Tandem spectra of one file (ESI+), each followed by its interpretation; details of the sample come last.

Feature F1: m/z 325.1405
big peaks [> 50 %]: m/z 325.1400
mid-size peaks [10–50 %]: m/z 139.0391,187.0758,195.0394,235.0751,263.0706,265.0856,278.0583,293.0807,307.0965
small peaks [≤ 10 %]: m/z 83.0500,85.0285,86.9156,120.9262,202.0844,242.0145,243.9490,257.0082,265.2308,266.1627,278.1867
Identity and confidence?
Fragments with one fitting formula: 139.0391 C7H7O3+, 85.0285 C4H5O2+. tR 3.3 min.

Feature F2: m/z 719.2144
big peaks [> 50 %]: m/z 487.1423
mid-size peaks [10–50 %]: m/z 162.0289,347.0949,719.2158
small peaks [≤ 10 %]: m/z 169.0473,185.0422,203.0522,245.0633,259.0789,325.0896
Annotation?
Tentative composition C32H40NaO17+. (p = 0.81). tR 3.3 min.
Assigned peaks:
162.0289 C7H7NaO3+•
185.0422 C6H10NaO5+
203.0522 C6H12NaO6+
259.0789 C9H16NaO7+
325.0896 C13H18NaO8+
347.0949 C12H20NaO10+
487.1423 C19H28NaO13+
719.2158 C32H40NaO17+ precursor

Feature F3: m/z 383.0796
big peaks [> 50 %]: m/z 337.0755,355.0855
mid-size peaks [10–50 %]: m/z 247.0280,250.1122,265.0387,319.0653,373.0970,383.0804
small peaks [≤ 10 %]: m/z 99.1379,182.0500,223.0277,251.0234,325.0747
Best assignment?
Precursor loses CO to 355.0855, CH2O2 to 337.0755. tR 3.8 min.

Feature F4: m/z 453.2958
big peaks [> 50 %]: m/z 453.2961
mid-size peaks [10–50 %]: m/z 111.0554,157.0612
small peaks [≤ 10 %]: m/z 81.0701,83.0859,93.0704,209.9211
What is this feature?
Fragments with one fitting formula: 157.0612 C6H9N2O3+, 111.0554 C5H7N2O+, 93.0704 C7H9+, 83.0859 C6H11+, 81.0701 C6H9+. tR 3.8 min.

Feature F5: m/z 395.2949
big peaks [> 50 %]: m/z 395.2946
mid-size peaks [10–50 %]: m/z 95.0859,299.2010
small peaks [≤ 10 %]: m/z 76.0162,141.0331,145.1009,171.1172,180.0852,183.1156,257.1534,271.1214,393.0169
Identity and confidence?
Tentative composition C27H39O2+. (p = 0.50). tR 3.5 min.
Assigned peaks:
95.0859 C7H11+
145.1009 C11H13+
171.1172 C13H15+
257.1534 C17H21O2+
299.2010 C20H27O2+ (loss of C7H12)
395.2946 C27H39O2+ precursor
Candidates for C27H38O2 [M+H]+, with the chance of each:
C=C1C(=CC=C2CCCC3(C)C(C(C)C=CC=C(C)C)=CCC23)CC(O)CC1O (22%)
C=C1C(=CC=C2CCCC3(C)C2CCC3C(C)C=CC=C2CC2)CC(O)CC1O (8%)
CC(CC#CC(C)(C)O)C1=CCC2C3=CC=C4CC(O)CCC4(C)C3CCC12C (3%)
something else (67%)

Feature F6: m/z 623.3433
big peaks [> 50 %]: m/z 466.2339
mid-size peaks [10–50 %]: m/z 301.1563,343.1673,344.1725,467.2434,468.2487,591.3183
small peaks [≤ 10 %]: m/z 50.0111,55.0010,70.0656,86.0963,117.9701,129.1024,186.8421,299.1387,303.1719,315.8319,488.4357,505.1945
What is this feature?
Tentative composition C34H47N4O7+. (p = 0.66). tR 3.3 min.
Assigned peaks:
70.0656 C4H8N+
86.0963 C5H12N+
129.1024 C6H13N2O+
299.1387 C17H19N2O3+
343.1673 C22H21N3O+•
344.1725 C19H24N2O4+•
466.2339 C26H32N3O5+
467.2434 C28H35O6+
591.3183 C33H43N4O6+ (loss of CH4O)

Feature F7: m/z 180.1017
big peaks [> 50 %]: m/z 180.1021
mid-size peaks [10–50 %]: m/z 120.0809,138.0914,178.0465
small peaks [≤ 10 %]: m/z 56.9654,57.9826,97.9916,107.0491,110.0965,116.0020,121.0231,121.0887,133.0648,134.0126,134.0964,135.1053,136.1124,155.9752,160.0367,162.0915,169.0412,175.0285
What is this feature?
Composition C10H14NO2+; not identified further. May be an in-source fragment. (p = 0.93). tR 3.8 min.
Assigned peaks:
107.0491 C7H7O+ (loss of C3H7NO)
110.0965 C7H12N+ (loss of C3H2O2)
120.0809 C8H10N+ (loss of C2H4O2)
121.0887 C8H11N+•
133.0648 C9H9O+ (loss of CH5NO)
134.0964 C9H12N+ (loss of CH2O2)
136.1124 C9H14N+ (loss of CO2)
138.0914 C8H12NO+ (loss of C2H2O)
162.0915 C10H12NO+ (loss of H2O)
180.1021 C10H14NO2+ precursor

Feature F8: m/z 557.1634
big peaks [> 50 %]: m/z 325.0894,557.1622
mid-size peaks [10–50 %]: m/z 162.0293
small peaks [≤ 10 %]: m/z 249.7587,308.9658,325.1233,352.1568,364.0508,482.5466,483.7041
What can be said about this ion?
Tentative composition C26H30NaO12+. (p = 0.50). tR 3.6 min.
Assigned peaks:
162.0293 C7H7NaO3+•
325.0894 C13H18NaO8+
325.1233 C23H17O2+
557.1622 C26H30NaO12+ precursor

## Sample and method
Source: Homo sapiens
Acquired on: Q Exactive
Sample: time: 14 days after diet start; treatment: Rox diet; clinical group: rheumatoid arthritis; material: feces
Study: Pilot Data - Human Rheumatoid arthritis
Keywords: blood serum, blood plasma, fecal, human, metabolomics
